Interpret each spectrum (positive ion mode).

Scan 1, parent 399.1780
strong (>30%): 399.1776 [C21H28NaO6+ (precursor)] 262.0446 [C11H11NaO6+•]
medium (5-30%): 381.2627 367.2464 275.1994 203.0304 [C9H8NaO4+]
weak (<5%): 349.2370 263.0490 257.1906 [C18H25O+] 173.1315 [C13H17+]
Interpretation: Ion C21H28NaO6+, likely [M+Na]+ of C21H28O6; structure open. tR 170 s.

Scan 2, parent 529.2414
strong (>30%): 157.1015 [C12H13+] 142.0772 [C11H10+•]
medium (5-30%): 249.0881 [C15H14NaO2+] 141.0699 [C11H9+] 123.0409 [C5H8NaO2+] 83.0089
weak (<5%): 145.1006 [C11H13+] 129.0699 [C10H9+]
Interpretation: Ion C27H38NaO9+, likely [M+Na]+ of C27H38O9; structure open. This scan alone may not settle the call. tR 173 s.
Possible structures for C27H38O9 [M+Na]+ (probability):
CC=C(C)C(=O)OC1C=C(C)C2C3OC(=O)C(C)(O)C3C(OC(=O)C(C)CC)CC(C)(OC(C)=O)C12, p=10%
CC=C(C)C(=O)OC1CC2C(=C1C)C1OC(=O)C(C)(O)C1C(OC(=O)C(C)CC)CC2(C)OC(C)=O, p=4%
none of these, p=86%

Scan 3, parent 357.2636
strong (>30%): 93.0687 [C7H9+] 81.0694 [C6H9+] 79.0533 [C6H7+] 69.0694 [C5H9+] 67.0533 [C5H7+] 57.0693 [C4H9+] 57.0332 [C3H5O+] 55.0533 [C4H7+] 43.0529 [C3H7+] 41.0379 [C3H5+]
Interpretation: Ion formula probably C20H37O5+. tR 171 s.

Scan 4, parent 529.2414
strong (>30%): 339.1569 249.0884 [C15H14NaO2+] 123.0416 [C5H8NaO2+]
medium (5-30%): 529.2387 [C27H38NaO9+ (precursor)] 427.1698 [C22H28NaO7+] 367.1523 [C20H24NaO5+] 267.0989 [C15H16NaO3+] 239.1042 [C14H16NaO2+] 179.0828 83.0098 [C2H4NaO2+]
Interpretation: Ion formula probably C27H38NaO9+. tR 172 s.
Possible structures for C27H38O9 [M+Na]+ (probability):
CC=C(C)C(=O)OC1C=C(C)C2C3OC(=O)C(C)(O)C3C(OC(=O)C(C)CC)CC(C)(OC(C)=O)C12, p=21%
none of these, p=79%

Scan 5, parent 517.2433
strong (>30%): 157.1006 [C12H13+] 142.0779 [C11H10+•] 71.0488 [C4H7O+]
medium (5-30%): 249.0900 [C17H13O2+] 181.1015 [C14H13+] 175.1109 [C12H15O+] 174.1295 111.0433 [C6H7O2+] 55.0536 [C4H7+] 43.0539 [C3H7+]
Interpretation: Ion formula probably C26H38NaO9+. Another ion of the same compound would help confirm this. tR 172 s.

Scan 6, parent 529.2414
strong (>30%): 339.1573 249.0886 [C15H14NaO2+] 123.0414 [C5H8NaO2+]
medium (5-30%): 529.2405 [C27H38NaO9+ (precursor)] 427.1731 367.1517 [C20H24NaO5+] 279.1367 267.0994 179.0829 83.0099 [C2H4NaO2+]
Interpretation: Ion formula probably C27H38NaO9+. tR 173 s.
Possible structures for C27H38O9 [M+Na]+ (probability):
CC=C(C)C(=O)OC1C=C(C)C2C3OC(=O)C(C)(O)C3C(OC(=O)C(C)CC)CC(C)(OC(C)=O)C12, p=21%
none of these, p=79%

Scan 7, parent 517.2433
strong (>30%): 249.0887 179.0830 157.1013 [C12H13+] 111.0413 [C4H8NaO2+] 83.0100 [C2H4NaO2+]
medium (5-30%): 355.1520 [C19H24NaO5+] 327.1570 267.1354 [C16H20NaO2+] 267.0992 111.0049 [C3H4NaO3+]
Interpretation: Ion C26H38NaO9+, likely [M+Na]+ of C26H38O9; structure open. Another ion of the same compound would help confirm this. tR 163 s.

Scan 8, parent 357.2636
strong (>30%): 357.2601 [C20H37O5+ (precursor)] 255.2316 [C16H31O2+] 223.2054 [C15H27O+] 205.1952 [C15H25+] 121.1018 [C9H13+] 97.1011 [C7H13+] 97.0649 [C6H9O+] 95.0851 [C7H11+] 81.0696 [C6H9+] 57.0329 [C3H5O+]
Interpretation: Ion formula probably C20H37O5+. tR 174 s.

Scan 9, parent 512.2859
strong (>30%): 171.1169 [C13H15+] 157.1009 [C12H13+] 133.1010 [C10H13+]
medium (5-30%): 245.1174 [C15H17O3+] 199.1116 [C14H15O+] 181.1010 [C14H13+] 175.1114 [C12H15O+] 156.0931 [C12H12+•] 145.1012 [C11H13+] 142.0778 [C11H10+•]
Interpretation: Ion C26H42NO9+, likely [M+NH4]+ of C26H38O9; structure open. tR 165 s.

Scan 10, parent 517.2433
strong (>30%): 327.1572 [C20H23O4+] 249.0887 [C17H13O2+] 179.0830 111.0413
medium (5-30%): 517.2411 [C28H37O9+ (precursor)] 355.1520 [C21H23O5+] 267.1351 267.0999 [C17H15O3+] 157.1011 [C12H13+] 83.0100
Interpretation: Ion formula probably C28H37O9+. This scan alone may not settle the call. tR 167 s.

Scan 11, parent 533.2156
strong (>30%): 343.1304 [C18H24KO4+] 283.1041 265.0627 195.0771 [C9H16KO2+] 157.1004 [C12H13+]
medium (5-30%): 297.1147 229.0740 186.9916 127.0145 [C4H8KO2+] 98.9835 [C2H4KO2+]
Interpretation: Ion C26H38KO9+, likely [M+K]+ of C26H38O9; structure open. Another ion of the same compound would help confirm this. tR 166 s.

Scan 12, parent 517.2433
strong (>30%): 249.0885 [C15H14NaO2+] 179.0829 157.1009 [C12H13+] 111.0412 [C4H8NaO2+] 83.0100 [C2H4NaO2+]
medium (5-30%): 355.1516 [C19H24NaO5+] 327.1566 267.0990 [C15H16NaO3+] 111.0052 [C3H4NaO3+]
Interpretation: Ion C26H38NaO9+, likely [M+Na]+ of C26H38O9; structure open. Another ion of the same compound would help confirm this. tR 166 s.

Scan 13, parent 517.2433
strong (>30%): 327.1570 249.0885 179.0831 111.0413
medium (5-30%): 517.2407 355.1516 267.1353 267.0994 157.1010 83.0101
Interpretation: Ion formula probably C28H37O9+. This scan alone may not settle the call. Much of the strong signal is not assigned to this ion. tR 166 s.

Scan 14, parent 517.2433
strong (>30%): 249.0888 179.0834 157.1010 [C12H13+] 111.0412 [C4H8NaO2+] 83.0101 [C2H4NaO2+]
medium (5-30%): 355.1516 [C19H24NaO5+] 327.1566 267.0993 111.0050 [C3H4NaO3+]
weak (<5%): 267.1342 [C16H20NaO2+]
Interpretation: Ion C26H38NaO9+, likely [M+Na]+ of C26H38O9; structure open. Another ion of the same compound would help confirm this. tR 167 s.

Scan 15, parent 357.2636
strong (>30%): 357.2628 [C20H37O5+ (precursor)]
medium (5-30%): 283.2265 [C17H31O3+ (loss of C3H6O2)] 269.2109 [C16H29O3+ (loss of C4H8O2)] 265.2507 [C18H33O+ (loss of C2H4O4)]
weak (<5%): 339.2892 255.2318 [C16H31O2+] 251.2010 [C16H27O2+] 223.2045 [C15H27O+] 205.1950 [C15H25+] 95.0836
Interpretation: Ion C20H37O5+, likely [M+H]+ of C20H36O5; structure open. This scan alone may not settle the call. tR 174 s.

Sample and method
Source: Thapsia garganica
Preparation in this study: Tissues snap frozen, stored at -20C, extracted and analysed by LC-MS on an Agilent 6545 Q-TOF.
Dataset: Thapsia Chemical Defense
Accession: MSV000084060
